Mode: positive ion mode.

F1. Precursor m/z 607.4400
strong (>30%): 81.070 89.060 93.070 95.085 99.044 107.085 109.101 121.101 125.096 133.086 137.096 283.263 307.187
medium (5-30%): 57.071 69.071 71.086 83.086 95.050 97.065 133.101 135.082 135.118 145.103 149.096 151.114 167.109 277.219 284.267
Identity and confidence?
By mass alone: 133.101 C10H13+, 121.101 C9H13+, 109.101 C8H13+, 107.085 C8H11+, 95.085 C7H11+, 93.070 C7H9+, 89.060 C4H9O2+, 83.086 C6H11+, 81.070 C6H9+, 71.086 C5H11+, 69.071 C5H9+, 57.071 C4H9+. tR 5.6 min.

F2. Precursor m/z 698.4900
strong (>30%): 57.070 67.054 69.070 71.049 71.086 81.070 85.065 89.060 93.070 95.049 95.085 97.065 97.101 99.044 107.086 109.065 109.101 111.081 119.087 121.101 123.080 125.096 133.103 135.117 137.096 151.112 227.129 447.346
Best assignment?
By mass alone: 135.117 C10H15+, 121.101 C9H13+, 109.101 C8H13+, 107.086 C8H11+, 97.101 C7H13+, 95.085 C7H11+, 93.070 C7H9+, 89.060 C4H9O2+, 81.070 C6H9+, 71.086 C5H11+, 69.070 C5H9+, 67.054 C5H7+, 57.070 C4H9+. tR 5.6 min.

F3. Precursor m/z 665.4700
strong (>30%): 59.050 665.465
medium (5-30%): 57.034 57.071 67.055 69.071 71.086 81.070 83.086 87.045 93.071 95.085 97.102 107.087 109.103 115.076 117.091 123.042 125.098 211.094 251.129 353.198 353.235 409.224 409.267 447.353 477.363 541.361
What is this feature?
By mass alone: 107.087 C8H11+, 97.102 C7H13+, 95.085 C7H11+, 93.071 C7H9+, 87.045 C4H7O2+, 83.086 C6H11+, 81.070 C6H9+, 71.086 C5H11+, 69.071 C5H9+, 67.055 C5H7+, 59.050 C3H7O+, 57.071 C4H9+, 57.034 C3H5O+. tR 5.8 min.

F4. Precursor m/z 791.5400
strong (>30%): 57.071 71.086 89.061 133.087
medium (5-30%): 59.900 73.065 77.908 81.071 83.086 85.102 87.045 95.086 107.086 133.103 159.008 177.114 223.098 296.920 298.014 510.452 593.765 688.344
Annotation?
Best ion formula, uncertain: C45H77NO8P+. tR 5.9 min.

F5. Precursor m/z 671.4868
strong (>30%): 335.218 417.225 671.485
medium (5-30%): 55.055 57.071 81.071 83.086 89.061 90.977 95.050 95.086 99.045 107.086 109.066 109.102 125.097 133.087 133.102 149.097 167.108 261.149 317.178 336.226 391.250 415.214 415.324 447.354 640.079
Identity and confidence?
By mass alone: 133.102 C10H13+, 109.102 C8H13+, 109.066 C7H9O+, 107.086 C8H11+, 95.086 C7H11+, 89.061 C4H9O2+, 83.086 C6H11+, 81.071 C6H9+, 57.071 C4H9+, 55.055 C4H7+. tR 5.9 min.

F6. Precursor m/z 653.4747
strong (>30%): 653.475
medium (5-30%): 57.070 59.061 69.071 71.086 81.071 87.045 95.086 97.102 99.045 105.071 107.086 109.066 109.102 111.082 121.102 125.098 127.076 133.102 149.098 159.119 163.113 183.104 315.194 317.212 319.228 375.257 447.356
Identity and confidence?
By mass alone: 127.076 C7H11O2+, 121.102 C9H13+, 111.082 C7H11O+, 109.102 C8H13+, 109.066 C7H9O+, 107.086 C8H11+, 99.045 C5H7O2+, 97.102 C7H13+, 95.086 C7H11+, 87.045 C4H7O2+, 81.071 C6H9+, 71.086 C5H11+, 69.071 C5H9+, 59.061 C2H7N2+, 57.070 C4H9+. tR 6.0 min.

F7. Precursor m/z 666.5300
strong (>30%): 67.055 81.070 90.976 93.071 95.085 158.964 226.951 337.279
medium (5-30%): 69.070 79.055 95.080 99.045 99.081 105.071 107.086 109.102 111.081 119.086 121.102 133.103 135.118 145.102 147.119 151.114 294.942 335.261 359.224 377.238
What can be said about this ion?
By mass alone: 145.102 C11H13+, 135.118 C10H15+, 121.102 C9H13+, 119.086 C9H11+, 111.081 C7H11O+, 109.102 C8H13+, 107.086 C8H11+, 105.071 C8H9+, 99.081 C6H11O+, 95.085 C7H11+, 93.071 C7H9+, 81.070 C6H9+, 79.055 C6H7+, 69.070 C5H9+, 67.055 C5H7+. tR 6.1 min.

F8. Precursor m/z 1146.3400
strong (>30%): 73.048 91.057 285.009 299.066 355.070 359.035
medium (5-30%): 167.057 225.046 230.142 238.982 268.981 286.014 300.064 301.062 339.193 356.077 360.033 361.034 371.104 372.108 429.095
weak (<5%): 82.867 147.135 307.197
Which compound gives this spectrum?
Likely siloxane background ion. (p = 0.95). tR 6.4 min.

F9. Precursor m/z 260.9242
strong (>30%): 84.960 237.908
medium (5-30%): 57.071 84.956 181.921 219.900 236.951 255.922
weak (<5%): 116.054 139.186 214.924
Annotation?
Likely inorganic or metal-containing ion. (p = 0.80). tR 8.3 min.

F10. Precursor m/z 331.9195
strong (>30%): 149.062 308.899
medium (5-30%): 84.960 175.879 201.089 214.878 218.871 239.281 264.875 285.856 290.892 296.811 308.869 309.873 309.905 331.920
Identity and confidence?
Likely inorganic or metal-containing ion. This scan alone may not settle the call. (p = 0.75). tR 8.4 min.

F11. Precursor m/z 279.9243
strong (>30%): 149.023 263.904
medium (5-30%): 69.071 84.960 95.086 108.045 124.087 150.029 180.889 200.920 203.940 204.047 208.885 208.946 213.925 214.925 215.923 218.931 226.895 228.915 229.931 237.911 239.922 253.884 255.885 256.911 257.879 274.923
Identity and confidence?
By mass alone: 69.071 C5H9+. tR 8.4 min.

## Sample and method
Organism or sample type: Homo sapiens
Acquired on: Q Exactive
Preparation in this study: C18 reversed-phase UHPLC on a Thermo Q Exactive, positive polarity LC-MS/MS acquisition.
Method: C18 RP-UHPLC, positive mode, Q Exactive
Material: feces
Project: ONR HumanStudy
MassIVE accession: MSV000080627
